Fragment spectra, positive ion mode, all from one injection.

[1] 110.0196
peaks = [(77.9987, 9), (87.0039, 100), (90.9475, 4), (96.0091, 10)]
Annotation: Likely magnesium adduct ion: MgC2H4N3O+. Estimated probability 0.92. Retention 5.8 min.

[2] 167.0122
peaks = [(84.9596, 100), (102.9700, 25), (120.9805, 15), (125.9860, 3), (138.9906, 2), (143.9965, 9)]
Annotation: Likely inorganic or metal-containing ion. Estimated probability 0.80. Retention 5.8 min.

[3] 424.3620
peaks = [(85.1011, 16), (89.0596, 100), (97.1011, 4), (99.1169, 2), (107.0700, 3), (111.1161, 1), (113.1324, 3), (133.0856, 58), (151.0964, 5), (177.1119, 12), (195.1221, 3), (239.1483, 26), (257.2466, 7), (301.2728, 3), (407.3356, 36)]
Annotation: [M+NH4]+ of C22H46O6; probably Laureth-5, CCCCCCCCCCCCOCCOCCOCCOCCOCCO or a near isomer. Likely class: Organooxygen compounds. Estimated probability 0.82. Retention 5.8 min.
Fragment ions: 85.1011 = C6H13+ | 151.0964 = C6H15O4+ | 239.1483 = C10H23O6+ | 407.3356 = C22H47O6+ (NH3 lost)
Chance of each structure for C22H46O6 [M+NH4]+: Laureth-5, CCCCCCCCCCCCOCCOCCOCCOCCOCCO: 0.82 | other: 0.18

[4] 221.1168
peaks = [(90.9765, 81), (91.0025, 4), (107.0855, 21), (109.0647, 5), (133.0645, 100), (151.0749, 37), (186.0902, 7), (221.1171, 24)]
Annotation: Likely formula C13H16O3 ([M+H]+, ion C13H17O3+). Likely class: Benzene and substituted derivatives. Estimated probability 0.81. Retention 5.8 min.
Fragment ions: 107.0855 = C8H11+ | 109.0647 = C7H9O+ | 133.0645 = C9H9O+ (C4H8O2 lost) | 151.0749 = C9H11O2+ (C4H6O lost) | 221.1171 = C13H17O3+ (precursor)
Chance of each structure for C13H16O3 [M+H]+: Cc1cc(C)cc(C(=O)OCC=CCO)c1 (in silico): 0.05 | Cc1ccc(C(=O)OCC=CCO)c(C)c1 (in silico): 0.05 | Cc1cccc(C(=O)OCC=CCO)c1C (in silico): 0.04 | other: 0.86

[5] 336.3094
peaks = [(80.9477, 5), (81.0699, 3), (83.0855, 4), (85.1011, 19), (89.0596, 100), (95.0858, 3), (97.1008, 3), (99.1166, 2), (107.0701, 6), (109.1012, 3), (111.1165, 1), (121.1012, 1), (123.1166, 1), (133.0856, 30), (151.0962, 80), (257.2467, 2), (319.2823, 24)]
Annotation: [M+NH4]+ of C18H38O4; probably Triethylene Glycol Monododecyl Ether, CCCCCCCCCCCCOCCOCCOCCO or a near isomer. Estimated probability 0.72. Retention 5.8 min.
Fragment ions: 85.1011 = C6H13+ | 107.0701 = C4H11O3+ | 151.0962 = C6H15O4+ | 319.2823 = C18H39O4+ (NH3 lost)
Chance of each structure for C18H38O4 [M+NH4]+: Triethylene Glycol Monododecyl Ether, CCCCCCCCCCCCOCCOCCOCCO: 0.72 | 2-[2-[2-(10-methylundecoxy)ethoxy]ethoxy]ethanol, CC(C)CCCCCCCCCOCCOCCOCCO: 0.06 | 2-[2-[2-(3-methylundecoxy)ethoxy]ethoxy]ethanol, CCCCCCCCC(C)CCOCCOCCOCCO: 0.05 | 2-[2-[2-(9-methylundecoxy)ethoxy]ethoxy]ethanol, CCC(C)CCCCCCCCOCCOCCOCCO: 0.04 | 2-[2-[2-(5-methylundecoxy)ethoxy]ethoxy]ethanol, CCCCCCC(C)CCCCOCCOCCOCCO: 0.03 | other: 0.10

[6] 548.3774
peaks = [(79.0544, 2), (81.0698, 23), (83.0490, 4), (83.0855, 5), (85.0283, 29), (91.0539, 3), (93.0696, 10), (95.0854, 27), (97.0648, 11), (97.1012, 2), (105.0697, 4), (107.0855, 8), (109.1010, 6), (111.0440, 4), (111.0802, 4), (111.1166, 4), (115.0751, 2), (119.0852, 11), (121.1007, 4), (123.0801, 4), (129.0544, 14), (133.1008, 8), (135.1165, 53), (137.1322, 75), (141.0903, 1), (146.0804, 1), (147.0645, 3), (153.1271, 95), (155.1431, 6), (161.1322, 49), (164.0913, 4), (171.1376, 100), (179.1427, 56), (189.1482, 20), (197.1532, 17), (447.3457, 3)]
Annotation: Likely formula C28H50O9 ([M+NH4]+, ion C28H54NO9+). Likely class: Fatty Acyls. Estimated probability 1.00. Retention 5.9 min.
Fragment ions: 81.0698 = C6H9+ | 83.0490 = C5H7O+ | 83.0855 = C6H11+ | 85.0283 = C4H5O2+ | 93.0696 = C7H9+ | 95.0854 = C7H11+ | 97.0648 = C6H9O+ | 105.0697 = C8H9+ | 107.0855 = C8H11+ | 109.1010 = C8H13+ | 111.1166 = C8H15+ | 119.0852 = C9H11+ | 129.0544 = C6H9O3+ | 133.1008 = C10H13+ | 135.1165 = C10H15+ | 137.1322 = C10H17+ | 153.1271 = C10H17O+ | 155.1431 = C10H19O+ | 161.1322 = C12H17+ | 171.1376 = C10H19O2+ | 179.1427 = C12H19O+ | 189.1482 = C10H21O3+ | 197.1532 = C12H21O2+
Chance of each structure for C28H50O9 [M+NH4]+: CCCCCCC=CCC(CC(=O)OC(CCCCCCC)CC(=O)O)OC1OC(C)C(O)C(O)C1O: 0.29 | CCCCCCC=CCC(CC(=O)O)OC(=O)CC(CCCCCCC)OC1OC(C)C(O)C(O)C1O (in silico): 0.04 | other: 0.67

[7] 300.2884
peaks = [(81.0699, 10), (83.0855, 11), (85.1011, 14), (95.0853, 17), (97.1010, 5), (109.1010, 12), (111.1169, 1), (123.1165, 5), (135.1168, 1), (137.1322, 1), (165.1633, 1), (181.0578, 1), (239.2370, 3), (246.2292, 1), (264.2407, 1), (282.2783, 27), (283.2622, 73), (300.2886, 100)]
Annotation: [M+H]+ of C18H37NO2; probably Palmitoylethanolamide, CCCCCCCCCCCCCCCC(=O)NCCO or a near isomer. Likely class: Organonitrogen compounds. Estimated probability 0.76. Retention 5.9 min.
Fragment ions: 81.0699 = C6H9+ | 83.0855 = C6H11+ | 85.1011 = C6H13+ | 95.0853 = C7H11+ | 97.1010 = C7H13+ | 109.1010 = C8H13+ | 123.1165 = C9H15+ | 239.2370 = C16H31O+ (C2H7NO lost) | 282.2783 = C18H36NO+ (H2O lost) | 283.2622 = C18H35O2+ (NH3 lost) | 300.2886 = C18H38NO2+ (precursor)
Chance of each structure for C18H37NO2 [M+H]+: Palmitoylethanolamide, CCCCCCCCCCCCCCCC(=O)NCCO: 0.76 | 2-aminoethyl hexadecanoate, CCCCCCCCCCCCCCCC(=O)OCCN: 0.04 | other: 0.20

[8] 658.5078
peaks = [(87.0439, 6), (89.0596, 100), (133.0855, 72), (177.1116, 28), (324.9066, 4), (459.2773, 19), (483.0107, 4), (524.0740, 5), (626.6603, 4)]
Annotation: Likely formula C33H68O11 ([M+NH4]+, ion C33H72NO11+). Likely class: Organooxygen compounds. Estimated probability 0.78. Retention 6.0 min.
Fragment ions: 87.0439 = C4H7O2+ | 89.0596 = C4H9O2+ | 133.0855 = C6H13O3+ | 177.1116 = C8H17O4+ | 459.2773 = C20H43O11+
Chance of each structure for C33H68O11 [M+NH4]+: C13-Alcohol-10-ethoxylate, CCCCCCCCCCCCCOCCOCCOCCOCCOCCOCCOCCOCCOCCOCCO: 0.23 | CCCCCCCCCCCC(C)OCCOCCOCCOCCOCCOCCOCCOCCOCCOCCO: 0.20 | CC(C)CCCCCCCCCCOCCOCCOCCOCCOCCOCCOCCOCCOCCOCCO: 0.05 | other: 0.52

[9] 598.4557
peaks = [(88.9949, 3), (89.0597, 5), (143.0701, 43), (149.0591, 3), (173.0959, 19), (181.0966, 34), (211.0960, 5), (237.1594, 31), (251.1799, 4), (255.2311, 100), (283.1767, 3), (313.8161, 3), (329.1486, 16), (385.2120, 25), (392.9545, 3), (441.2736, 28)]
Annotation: Tentative composition C36H60N3O4+. Estimated probability 0.51. Retention 6.0 min.
Fragment ions: 143.0701 = C7H11O3+ | 173.0959 = C12H13O+ | 181.0966 = C9H13N2O2+ | 211.0960 = C11H15O4+ | 237.1594 = C13H21N2O2+ | 255.2311 = C16H31O2+ | 329.1486 = C18H21N2O4+ | 385.2120 = C22H29N2O4+ | 441.2736 = C26H37N2O4+

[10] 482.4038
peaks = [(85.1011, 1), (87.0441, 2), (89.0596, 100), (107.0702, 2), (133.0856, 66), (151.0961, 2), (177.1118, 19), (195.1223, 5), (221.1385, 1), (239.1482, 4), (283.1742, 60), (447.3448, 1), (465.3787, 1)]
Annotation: Likely formula C25H52O7 ([M+NH4]+, ion C25H56NO7+). Estimated probability 0.89. Retention 6.0 min.
Fragment ions: 195.1223 = C8H19O5+ | 239.1482 = C10H23O6+ | 283.1742 = C12H27O7+
Chance of each structure for C25H52O7 [M+NH4]+: CCCCCCCCCCCCCOCCOCCOCCOCCOCCOCCO: 0.27 | CCCCCCCCCCCC(C)OCCOCCOCCOCCOCCOCCO (in silico): 0.08 | other: 0.65

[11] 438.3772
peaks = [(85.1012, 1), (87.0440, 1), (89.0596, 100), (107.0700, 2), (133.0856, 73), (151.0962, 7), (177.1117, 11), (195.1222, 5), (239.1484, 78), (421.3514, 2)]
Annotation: Likely formula C23H48O6 ([M+NH4]+, ion C23H52NO6+). Likely class: Organooxygen compounds. Estimated probability 0.89. Retention 6.0 min.
Fragment ions: 151.0962 = C6H15O4+ | 195.1222 = C8H19O5+ | 239.1484 = C10H23O6+
Chance of each structure for C23H48O6 [M+NH4]+: 2-[2-[2-[2-(2-tridecoxyethoxy)ethoxy]ethoxy]ethoxy]ethanol, CCCCCCCCCCCCCOCCOCCOCCOCCOCCO: 0.20 | CCCCCCCCCCCC(C)OCCOCCOCCOCCOCCO (in silico): 0.11 | other: 0.69

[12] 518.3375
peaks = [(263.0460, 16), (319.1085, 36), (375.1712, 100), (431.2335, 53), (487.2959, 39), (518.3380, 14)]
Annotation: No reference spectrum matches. Ranked ion formulas (unconfirmed): C30H49NO4P+, score 0.38. Losses from the precursor: CH5N to 487.2959. Retention 6.1 min.

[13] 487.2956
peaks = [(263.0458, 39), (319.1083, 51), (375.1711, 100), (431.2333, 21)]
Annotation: [M+H]+ of C29H43O4P; best candidate, uncertain: CC(C)(C)c1cc2c(c(C(C)(C)C)c1)OP(=O)(O)Oc1c(cc(C(C)(C)C)cc1C(C)(C)C)C2. Likely class: Organic phosphoric acids and derivatives. Estimated probability 0.54. Retention 6.1 min.
Fragment ions: 263.0458 = C13H12O4P+ | 319.1083 = C17H20O4P+ | 375.1711 = C21H28O4P+ | 431.2333 = C25H36O4P+ (C4H8 lost)
Chance of each structure for C29H43O4P [M+H]+: CC(C)(C)c1cc2c(c(C(C)(C)C)c1)OP(=O)(O)Oc1c(cc(C(C)(C)C)cc1C(C)(C)C)C2: 0.54 | CC(C)(C)c1ccc2c(C(C)(C)C)c1Cc1c(C(C)(C)C)ccc(c1C(C)(C)C)OP(=O)(O)O2: 0.04 | COP1(=O)Oc2c(cc(C(C)(C)C)cc2C(C)(C)C)-c2cc(C(C)(C)C)cc(C(C)(C)C)c2O1: 0.04 | CC(C)(C)c1cc2c(c(C(C)(C)C)c1)Cc1c(cc(C(C)(C)C)cc1C(C)(C)C)OP(=O)(O)O2: 0.04 | other: 0.34

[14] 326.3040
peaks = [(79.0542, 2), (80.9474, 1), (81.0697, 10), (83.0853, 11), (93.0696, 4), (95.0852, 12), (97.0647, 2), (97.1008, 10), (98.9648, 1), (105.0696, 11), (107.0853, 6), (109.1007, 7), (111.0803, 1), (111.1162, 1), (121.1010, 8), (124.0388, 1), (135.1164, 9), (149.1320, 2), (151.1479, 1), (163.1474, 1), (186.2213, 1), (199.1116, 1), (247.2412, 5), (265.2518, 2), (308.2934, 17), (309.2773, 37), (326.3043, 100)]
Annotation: Tentatively the lipid NAE 18:1 (C20H39NO2, [M+H]+). Estimated probability 0.52. Retention 6.1 min.
Fragment ions: 79.0542 = C6H7+ | 81.0697 = C6H9+ | 83.0853 = C6H11+ | 93.0696 = C7H9+ | 95.0852 = C7H11+ | 97.0647 = C6H9O+ | 97.1008 = C7H13+ | 105.0696 = C8H9+ | 107.0853 = C8H11+ | 109.1007 = C8H13+ | 111.1162 = C8H15+ | 121.1010 = C9H13+ | 135.1164 = C10H15+ | 149.1320 = C11H17+ | 247.2412 = C18H31+ (C2H9NO2 lost) | 265.2518 = C18H33O+ (C2H7NO lost) | 308.2934 = C20H38NO+ (H2O lost) | 309.2773 = C20H37O2+ (NH3 lost) | 326.3043 = C20H40NO2+ (precursor)

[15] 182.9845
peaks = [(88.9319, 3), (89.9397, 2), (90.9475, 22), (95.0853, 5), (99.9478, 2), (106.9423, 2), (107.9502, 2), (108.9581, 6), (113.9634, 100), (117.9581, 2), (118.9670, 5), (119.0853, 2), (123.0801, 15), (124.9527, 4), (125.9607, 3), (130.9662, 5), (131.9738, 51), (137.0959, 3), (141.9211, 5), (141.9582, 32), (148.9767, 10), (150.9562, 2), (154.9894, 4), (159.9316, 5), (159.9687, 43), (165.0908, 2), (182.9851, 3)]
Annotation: Likely inorganic or metal-containing ion. Estimated probability 0.80. Retention 6.1 min.

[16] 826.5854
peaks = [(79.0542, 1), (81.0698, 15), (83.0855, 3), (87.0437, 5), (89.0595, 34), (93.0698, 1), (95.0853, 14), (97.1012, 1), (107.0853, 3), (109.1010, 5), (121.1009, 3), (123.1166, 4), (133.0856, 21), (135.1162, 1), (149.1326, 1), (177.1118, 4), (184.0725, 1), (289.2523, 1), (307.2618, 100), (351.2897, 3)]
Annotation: Likely formula C42H80O14 ([M+NH4]+, ion C42H84NO14+). Estimated probability 0.79. Retention 6.3 min.
Fragment ions: 81.0698 = C6H9+ | 87.0437 = C4H7O2+ | 89.0595 = C4H9O2+ | 95.0853 = C7H11+ | 109.1010 = C8H13+ | 133.0856 = C6H13O3+ | 307.2618 = C20H35O2+
Chance of each structure for C42H80O14 [M+NH4]+: CCCCCC=CCC=CCCCCCCCC(=O)OCCOCCOCCOCCOCCOCCOCCOCCOCCOCCOCCOCCO (in silico): 0.18 | other: 0.82

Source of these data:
Organism: Homo sapiens
MS platform: Q Exactive
Preparation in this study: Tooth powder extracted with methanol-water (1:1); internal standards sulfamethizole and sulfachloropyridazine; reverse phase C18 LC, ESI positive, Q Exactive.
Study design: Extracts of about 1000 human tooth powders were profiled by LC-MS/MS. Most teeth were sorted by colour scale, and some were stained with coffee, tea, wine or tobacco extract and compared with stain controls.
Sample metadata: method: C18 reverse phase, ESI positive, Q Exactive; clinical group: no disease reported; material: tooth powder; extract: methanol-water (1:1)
Study: phase2 1000 teeth
Keywords: Teeth, Stains
